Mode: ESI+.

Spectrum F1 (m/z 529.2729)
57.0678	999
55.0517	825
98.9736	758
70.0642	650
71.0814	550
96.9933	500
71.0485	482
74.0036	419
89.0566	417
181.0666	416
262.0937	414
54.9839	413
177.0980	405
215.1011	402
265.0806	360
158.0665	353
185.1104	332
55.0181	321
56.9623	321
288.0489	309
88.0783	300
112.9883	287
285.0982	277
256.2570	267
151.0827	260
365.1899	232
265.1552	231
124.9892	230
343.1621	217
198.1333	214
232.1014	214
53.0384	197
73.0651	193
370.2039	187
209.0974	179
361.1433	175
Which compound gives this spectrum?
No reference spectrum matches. No formula scored well. Fragments with one fitting formula: 70.0642 C4H8N+, 55.0181 C3H3O+. Elutes at 142 s.

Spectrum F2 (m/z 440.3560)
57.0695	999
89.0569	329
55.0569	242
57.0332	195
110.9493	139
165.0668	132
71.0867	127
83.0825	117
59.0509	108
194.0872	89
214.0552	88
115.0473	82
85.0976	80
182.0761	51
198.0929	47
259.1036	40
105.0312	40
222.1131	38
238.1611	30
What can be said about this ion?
Ion C22H50NO7+, likely [M+NH4]+ of C22H46O7; structure open. Likely class: Organooxygen compounds. A better scan would help confirm this. Elutes at 145 s.
Structure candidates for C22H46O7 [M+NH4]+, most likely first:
CCCCCCCCCCOCCOCCOCCOCCOCCOCCO 0.47
CC(C)CCCCCCCOCCOCCOCCOCCOCCOCCO 0.04
other 0.49

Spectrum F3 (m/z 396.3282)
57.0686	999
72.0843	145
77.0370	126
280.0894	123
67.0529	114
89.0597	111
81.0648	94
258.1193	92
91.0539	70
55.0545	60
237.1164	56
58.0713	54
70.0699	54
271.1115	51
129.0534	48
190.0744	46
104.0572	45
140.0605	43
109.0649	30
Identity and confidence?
Ion C20H46NO6+, likely [M+NH4]+ of C20H42O6; structure open. A better scan would help confirm this. Elutes at 146 s.

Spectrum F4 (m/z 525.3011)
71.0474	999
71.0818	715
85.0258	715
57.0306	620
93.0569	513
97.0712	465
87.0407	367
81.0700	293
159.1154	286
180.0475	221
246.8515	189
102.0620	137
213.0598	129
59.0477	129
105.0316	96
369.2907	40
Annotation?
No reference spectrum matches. No formula scored well. Fragments with one fitting formula: 81.0700 C6H9+, 59.0477 C3H7O+. Elutes at 146 s.

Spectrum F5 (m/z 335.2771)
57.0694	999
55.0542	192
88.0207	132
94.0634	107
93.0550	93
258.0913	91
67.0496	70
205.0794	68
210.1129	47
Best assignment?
Ion C18H39O5+, likely [M+H]+ of C18H38O5; structure open. Likely class: Organooxygen compounds. A better scan would help confirm this. Elutes at 146 s.
Structure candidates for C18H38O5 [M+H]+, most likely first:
2-[2-[2-(2-decoxyethoxy)ethoxy]ethoxy]ethanol, CCCCCCCCCCOCCOCCOCCOCCO 0.42
2-[2-[2-[2-(3-methylnonoxy)ethoxy]ethoxy]ethoxy]ethanol, CCCCCCC(C)CCOCCOCCOCCOCCO 0.05
other 0.53

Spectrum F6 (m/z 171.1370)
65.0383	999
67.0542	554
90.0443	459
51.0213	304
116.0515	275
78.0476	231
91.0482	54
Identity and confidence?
Ion C10H19O2+, likely [M+H]+ of C10H18O2; structure open. Elutes at 150 s.

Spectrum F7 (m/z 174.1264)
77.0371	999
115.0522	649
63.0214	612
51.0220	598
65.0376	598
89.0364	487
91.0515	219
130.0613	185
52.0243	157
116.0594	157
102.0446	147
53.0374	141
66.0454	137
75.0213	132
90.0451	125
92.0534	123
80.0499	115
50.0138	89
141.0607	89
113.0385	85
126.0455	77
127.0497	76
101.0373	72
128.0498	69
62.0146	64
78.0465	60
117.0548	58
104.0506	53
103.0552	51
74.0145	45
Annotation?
Fragments: 115.0522 C9H7+, 77.0371 C6H5+, 63.0214 C5H3+, 51.0220 C4H3+. [M+H]+ of C12H15N; best candidate, uncertain: 2,2,4-Trimethyl-1,2-dihydroquinoline, CC1=CC(C)(C)Nc2ccccc21. Elutes at 151 s.
Structure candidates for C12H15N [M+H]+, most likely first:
2,2,4-Trimethyl-1,2-dihydroquinoline, CC1=CC(C)(C)Nc2ccccc21 0.55
other 0.45

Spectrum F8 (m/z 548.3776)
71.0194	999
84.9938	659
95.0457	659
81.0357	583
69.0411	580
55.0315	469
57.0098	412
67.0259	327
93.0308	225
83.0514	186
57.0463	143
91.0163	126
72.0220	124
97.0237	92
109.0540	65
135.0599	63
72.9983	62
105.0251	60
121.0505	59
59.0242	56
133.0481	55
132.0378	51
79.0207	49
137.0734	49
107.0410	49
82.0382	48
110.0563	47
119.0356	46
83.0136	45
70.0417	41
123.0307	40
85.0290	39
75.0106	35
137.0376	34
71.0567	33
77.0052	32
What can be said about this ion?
Ion formula probably C28H54NO9+. A better scan would help confirm this. Some main peaks are unassigned, so the spectrum may be mixed. Elutes at 155 s.

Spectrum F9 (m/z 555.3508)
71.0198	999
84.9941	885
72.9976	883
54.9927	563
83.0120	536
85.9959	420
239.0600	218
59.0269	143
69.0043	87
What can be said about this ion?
The ion is C28H52NaO9+. Another ion of the same compound would help confirm this. Some main peaks are unassigned, so the spectrum may be mixed. Elutes at 158 s.

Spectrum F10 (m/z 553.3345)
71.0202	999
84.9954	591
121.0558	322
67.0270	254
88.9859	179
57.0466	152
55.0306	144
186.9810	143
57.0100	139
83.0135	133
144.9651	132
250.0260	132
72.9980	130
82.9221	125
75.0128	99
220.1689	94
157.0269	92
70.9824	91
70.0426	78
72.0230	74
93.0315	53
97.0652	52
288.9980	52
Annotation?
Ion formula probably C28H50NaO9+. Another ion of the same compound would help confirm this. Some main peaks are unassigned, so the spectrum may be mixed. Elutes at 159 s.

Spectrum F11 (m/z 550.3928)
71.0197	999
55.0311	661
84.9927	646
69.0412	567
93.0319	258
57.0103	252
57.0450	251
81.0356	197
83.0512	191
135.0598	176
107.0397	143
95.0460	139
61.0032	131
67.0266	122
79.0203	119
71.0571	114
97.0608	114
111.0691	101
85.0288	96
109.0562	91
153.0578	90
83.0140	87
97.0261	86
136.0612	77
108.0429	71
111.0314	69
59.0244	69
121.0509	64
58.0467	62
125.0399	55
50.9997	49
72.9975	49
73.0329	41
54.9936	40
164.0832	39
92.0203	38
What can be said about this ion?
The ion is C28H56NO9+. A better scan would help confirm this. Some main peaks are unassigned, so the spectrum may be mixed. Elutes at 160 s.

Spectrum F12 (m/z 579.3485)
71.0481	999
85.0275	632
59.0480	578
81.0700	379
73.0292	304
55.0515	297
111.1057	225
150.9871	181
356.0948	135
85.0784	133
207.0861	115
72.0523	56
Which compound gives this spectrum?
Ion formula probably C32H51O9+. A better scan would help confirm this. Elutes at 162 s.

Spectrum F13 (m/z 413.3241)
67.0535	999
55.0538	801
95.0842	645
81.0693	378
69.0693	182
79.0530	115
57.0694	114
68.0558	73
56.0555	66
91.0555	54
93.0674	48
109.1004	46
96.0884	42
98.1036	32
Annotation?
Assigned ions: 95.0842 C7H11+, 67.0535 C5H7+, 55.0538 C4H7+. Ion C24H45O5+, likely [M+H]+ of C24H44O5; structure open. Elutes at 162 s.

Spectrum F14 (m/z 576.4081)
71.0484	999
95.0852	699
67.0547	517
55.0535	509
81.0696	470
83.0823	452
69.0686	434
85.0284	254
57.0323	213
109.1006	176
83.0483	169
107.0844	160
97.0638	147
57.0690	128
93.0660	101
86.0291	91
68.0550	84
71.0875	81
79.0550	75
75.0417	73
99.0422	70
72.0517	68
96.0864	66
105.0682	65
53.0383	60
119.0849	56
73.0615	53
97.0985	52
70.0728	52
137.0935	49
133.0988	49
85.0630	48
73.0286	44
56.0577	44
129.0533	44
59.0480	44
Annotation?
Fragments: 95.0852 C7H11+, 71.0484 C4H7O+, 67.0547 C5H7+. Ion C30H58NO9+, likely [M+NH4]+ of C30H54O9; structure open. Elutes at 164 s.

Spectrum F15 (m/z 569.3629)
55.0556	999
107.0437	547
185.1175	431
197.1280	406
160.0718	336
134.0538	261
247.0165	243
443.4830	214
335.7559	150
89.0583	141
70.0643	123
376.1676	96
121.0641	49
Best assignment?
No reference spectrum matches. No formula scored well. Fragments with one fitting formula: 89.0583 C4H9O2+, 70.0643 C4H8N+, 55.0556 C4H7+. Elutes at 165 s.

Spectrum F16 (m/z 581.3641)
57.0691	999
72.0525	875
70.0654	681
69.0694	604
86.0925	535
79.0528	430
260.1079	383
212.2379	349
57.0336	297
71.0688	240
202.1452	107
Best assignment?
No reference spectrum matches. No formula scored well. Fragments with one fitting formula: 70.0654 C4H8N+, 69.0694 C5H9+, 57.0691 C4H9+, 57.0336 C3H5O+. Elutes at 167 s.

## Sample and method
Sample origin: Antarctic bacteria
Mass spectrometer: Agilent QTOF
Sample: medium: YES
Title: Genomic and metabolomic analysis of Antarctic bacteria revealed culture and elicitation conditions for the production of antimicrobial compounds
